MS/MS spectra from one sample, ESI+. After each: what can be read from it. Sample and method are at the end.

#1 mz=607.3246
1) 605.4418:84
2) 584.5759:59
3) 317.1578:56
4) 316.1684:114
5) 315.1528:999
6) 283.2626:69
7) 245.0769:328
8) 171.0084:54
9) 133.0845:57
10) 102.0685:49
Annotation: Ion formula C34H48NaO8+; adduct and structure open. This scan alone may not settle the call. Much of the strong signal is not assigned to this ion. tR 6.8 min.

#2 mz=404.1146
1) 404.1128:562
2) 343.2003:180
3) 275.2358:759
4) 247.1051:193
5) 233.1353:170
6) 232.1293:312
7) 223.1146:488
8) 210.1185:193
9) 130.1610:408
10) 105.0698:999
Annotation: Fragments with one fitting formula: 105.0698 C8H9+. tR 7.0 min.

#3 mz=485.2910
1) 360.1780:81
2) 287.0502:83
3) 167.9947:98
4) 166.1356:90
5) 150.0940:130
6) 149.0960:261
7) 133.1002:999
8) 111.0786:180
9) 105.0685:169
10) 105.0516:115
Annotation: [M+H]+ of C29H40O6, probably CCCc1ccc(C2OC(C(O)CO)C3OC(c4ccc(CCC)cc4)OC(CCC)C3O2)cc1. tR 7.1 min.
Peak assignments: m/z 105.0685 C8H9+ | m/z 133.1002 C10H13+ | m/z 149.0960 C10H13O+
Candidates for C29H40O6 [M+H]+, with the chance of each: CCCc1ccc(C2OC(C(O)CO)C3OC(c4ccc(CCC)cc4)OC(CCC)C3O2)cc1: 85% | something else: 15%

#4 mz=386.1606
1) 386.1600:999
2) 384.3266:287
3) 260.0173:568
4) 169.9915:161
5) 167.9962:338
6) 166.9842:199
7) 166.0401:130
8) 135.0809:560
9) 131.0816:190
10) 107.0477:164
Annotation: Fragments with one fitting formula: 135.0809 C9H11O+. tR 7.6 min.

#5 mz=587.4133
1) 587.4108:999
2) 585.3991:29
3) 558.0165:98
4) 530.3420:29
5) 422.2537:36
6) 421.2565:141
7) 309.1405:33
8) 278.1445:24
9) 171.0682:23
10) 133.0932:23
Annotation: Not annotated. tR 7.7 min.

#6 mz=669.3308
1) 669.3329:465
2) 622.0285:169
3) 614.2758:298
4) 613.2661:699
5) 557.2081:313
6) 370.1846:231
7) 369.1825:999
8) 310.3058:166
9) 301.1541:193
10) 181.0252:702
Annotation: Losses from the precursor: C4H8 to 613.2661. tR 7.8 min.

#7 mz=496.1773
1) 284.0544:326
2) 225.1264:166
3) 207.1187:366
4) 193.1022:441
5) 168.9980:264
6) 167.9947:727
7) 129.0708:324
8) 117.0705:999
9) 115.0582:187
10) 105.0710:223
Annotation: Ranked ion formulas (unconfirmed): C27H30NO6S+ 0.55. The first would be C27H29NO6S as [M+H]+. Under C27H30NO6S+: fragments: 284.0544 C15H10NO5+, 225.1264 C16H17O+, 207.1187 C13H19S+, 193.1022 C15H13+, 167.9947 C3H6NO5S+, 129.0708 C10H9+, 117.0705 C9H9+, 115.0582 C6H11S+, 105.0710 C8H9+. tR 7.8 min.

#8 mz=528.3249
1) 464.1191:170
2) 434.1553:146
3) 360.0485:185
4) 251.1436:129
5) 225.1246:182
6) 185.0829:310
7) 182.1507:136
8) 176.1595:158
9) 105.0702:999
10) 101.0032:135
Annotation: Fragments with one fitting formula: 105.0702 C8H9+. tR 8.1 min.

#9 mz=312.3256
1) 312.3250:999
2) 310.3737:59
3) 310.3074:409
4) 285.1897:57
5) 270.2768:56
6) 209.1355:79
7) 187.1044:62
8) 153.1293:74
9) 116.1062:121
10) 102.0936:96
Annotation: Ion formula probably C20H42NO+. tR 8.2 min.

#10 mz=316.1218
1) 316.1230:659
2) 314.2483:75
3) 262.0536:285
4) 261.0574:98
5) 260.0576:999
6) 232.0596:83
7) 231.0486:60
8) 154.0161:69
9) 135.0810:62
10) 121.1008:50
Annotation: [M+H]+ of C17H18ClN3O; best candidate, uncertain: Bumetrizole, Cc1cc(-n2nc3ccc(Cl)cc3n2)c(O)c(C(C)(C)C)c1. tR 8.3 min.
Peak assignments: m/z 121.1008 C9H13+ | m/z 135.0810 C9H11O+ | m/z 154.0161 C6H5ClN3+ | m/z 260.0576 C13H11ClN3O+ | m/z 316.1230 C17H19ClN3O+ (precursor)
Candidates for C17H18ClN3O [M+H]+, with the chance of each: Bumetrizole, Cc1cc(-n2nc3ccc(Cl)cc3n2)c(O)c(C(C)(C)C)c1: 62% | something else: 38%

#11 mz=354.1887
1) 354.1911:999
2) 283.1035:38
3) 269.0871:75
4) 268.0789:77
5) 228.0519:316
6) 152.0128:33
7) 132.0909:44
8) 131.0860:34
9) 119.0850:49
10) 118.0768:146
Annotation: Fragments with one fitting formula: 131.0860 C10H11+, 119.0850 C9H11+. tR 8.3 min.

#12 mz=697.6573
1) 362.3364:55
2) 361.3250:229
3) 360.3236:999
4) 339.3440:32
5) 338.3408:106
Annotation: Ion formula probably C44H86N2NaO2+. This ion alone may not settle the call. tR 8.3 min.
Peak assignments: m/z 338.3408 C22H44NO+ | m/z 362.3364 C22H45NNaO+

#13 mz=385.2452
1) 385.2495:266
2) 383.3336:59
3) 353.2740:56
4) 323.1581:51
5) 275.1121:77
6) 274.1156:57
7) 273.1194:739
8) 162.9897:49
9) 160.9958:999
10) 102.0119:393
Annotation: Ion C19H37N4S2+, likely [M+H]+ of C19H36N4S2; structure open. tR 8.6 min.
Peak assignments: m/z 273.1194 C11H21N4S2+ | m/z 353.2740 C19H37N4S+
Candidates for C19H36N4S2 [M+H]+, with the chance of each: 4,6-bis(octylsulfanyl)-1,3,5-triazin-2-amine, CCCCCCCCSc1nc(N)nc(SCCCCCCCC)n1: 23% | 6-(dioctylamino)-1H-1,3,5-triazine-2,4-dithione, CCCCCCCCN(CCCCCCCC)c1nc(=S)[nH]c(=S)[nH]1: 9% | CCCCC(CC)CSc1nc(N)nc(SCC(CC)CCCC)n1 (in silico): 7% | 6-[bis(2-ethylhexyl)amino]-1H-1,3,5-triazine-2,4-dithione, CCCCC(CC)CN(CC(CC)CCCC)c1nc(=S)[nH]c(=S)[nH]1: 3% | something else: 58%

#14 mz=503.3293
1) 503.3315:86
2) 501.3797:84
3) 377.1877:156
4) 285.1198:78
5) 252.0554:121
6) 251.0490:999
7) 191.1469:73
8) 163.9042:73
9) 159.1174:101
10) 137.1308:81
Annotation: Ion formula probably C30H48O4P+. tR 9.0 min.

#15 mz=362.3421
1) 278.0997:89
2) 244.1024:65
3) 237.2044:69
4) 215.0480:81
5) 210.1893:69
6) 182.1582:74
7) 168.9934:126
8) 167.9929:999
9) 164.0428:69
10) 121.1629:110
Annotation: Ion formula C24H44NO+; adduct and structure open. This scan alone may not settle the call. Much of the strong signal is not assigned to this ion. tR 9.2 min.

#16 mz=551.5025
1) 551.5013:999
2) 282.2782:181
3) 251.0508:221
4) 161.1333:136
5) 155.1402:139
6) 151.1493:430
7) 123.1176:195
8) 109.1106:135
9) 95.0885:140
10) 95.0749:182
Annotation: Ion formula probably C35H67O4+. tR 9.3 min.

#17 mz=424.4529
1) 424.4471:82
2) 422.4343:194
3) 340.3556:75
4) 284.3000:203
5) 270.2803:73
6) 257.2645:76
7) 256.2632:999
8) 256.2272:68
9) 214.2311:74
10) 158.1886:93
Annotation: [M+H]+ of C28H57NO; probably N-dodecylhexadecanamide, CCCCCCCCCCCCCCCC(=O)NCCCCCCCCCCCC or a near isomer. tR 9.8 min.
Peak assignments: m/z 158.1886 C10H24N+ | m/z 256.2632 C16H34NO+ | m/z 270.2803 C17H36NO+ | m/z 340.3556 C22H46NO+ | m/z 424.4471 C28H58NO+ (precursor)
Candidates for C28H57NO [M+H]+, with the chance of each: N-dodecylhexadecanamide, CCCCCCCCCCCCCCCC(=O)NCCCCCCCCCCCC: 72% | something else: 28%

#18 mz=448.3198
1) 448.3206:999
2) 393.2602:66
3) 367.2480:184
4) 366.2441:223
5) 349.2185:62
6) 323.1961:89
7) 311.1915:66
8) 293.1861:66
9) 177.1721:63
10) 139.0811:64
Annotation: No annotation. tR 9.9 min.

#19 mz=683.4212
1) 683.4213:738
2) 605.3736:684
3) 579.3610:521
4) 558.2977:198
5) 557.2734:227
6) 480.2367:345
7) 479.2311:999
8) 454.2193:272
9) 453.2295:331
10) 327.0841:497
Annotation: Losses from the precursor: C6H6 to 605.3736. tR 10.2 min.

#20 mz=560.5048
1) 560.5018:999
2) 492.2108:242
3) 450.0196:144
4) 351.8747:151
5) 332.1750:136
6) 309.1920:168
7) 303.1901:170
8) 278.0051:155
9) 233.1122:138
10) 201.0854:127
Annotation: Ion formula probably C34H67NNaO3+. This ion alone may not settle the call. tR 11.0 min.

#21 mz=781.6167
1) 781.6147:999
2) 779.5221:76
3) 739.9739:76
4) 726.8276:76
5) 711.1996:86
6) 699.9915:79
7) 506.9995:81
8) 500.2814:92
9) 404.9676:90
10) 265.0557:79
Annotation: Ion formula probably C45H86N2O6P+. This scan alone may not settle the call. tR 11.4 min.

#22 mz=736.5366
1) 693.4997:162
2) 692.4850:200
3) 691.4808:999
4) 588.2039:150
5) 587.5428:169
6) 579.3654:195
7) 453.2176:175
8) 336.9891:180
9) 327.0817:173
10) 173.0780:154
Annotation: Losses from the precursor: C2H7N to 691.4808. tR 11.5 min.

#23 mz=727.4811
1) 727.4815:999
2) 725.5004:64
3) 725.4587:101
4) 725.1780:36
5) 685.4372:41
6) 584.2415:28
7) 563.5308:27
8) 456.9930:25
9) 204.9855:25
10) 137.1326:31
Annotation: Losses from the precursor: C3H6 to 685.4372. Fragments with one fitting formula: 137.1326 C10H17+. tR 11.7 min.

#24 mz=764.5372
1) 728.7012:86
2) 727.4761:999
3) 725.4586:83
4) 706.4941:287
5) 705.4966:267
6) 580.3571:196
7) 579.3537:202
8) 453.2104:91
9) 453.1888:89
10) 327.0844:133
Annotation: Ion formula probably C40H79NO10P+. This ion alone may not settle the call. tR 12.0 min.

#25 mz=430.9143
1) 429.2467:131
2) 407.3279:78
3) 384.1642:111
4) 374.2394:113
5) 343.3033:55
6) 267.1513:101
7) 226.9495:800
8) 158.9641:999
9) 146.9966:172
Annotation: Likely inorganic or metal-containing ion. This scan alone may not settle the call. tR 12.2 min.

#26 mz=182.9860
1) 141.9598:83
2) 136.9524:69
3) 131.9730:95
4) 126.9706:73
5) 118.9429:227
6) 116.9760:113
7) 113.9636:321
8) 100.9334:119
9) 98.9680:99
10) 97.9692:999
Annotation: Likely inorganic or metal-containing ion. tR 12.6 min.

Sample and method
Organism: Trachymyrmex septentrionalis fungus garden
Acquired on: maXis
Study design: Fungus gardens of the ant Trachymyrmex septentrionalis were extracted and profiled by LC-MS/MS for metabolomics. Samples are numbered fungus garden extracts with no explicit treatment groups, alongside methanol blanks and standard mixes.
Method: C18 UHPLC, maXis Q-TOF ESI
Material: fungus garden
Extract: DCM:MeOH 2:1
Title: 20180213 NSF FGA metadata MassIVE
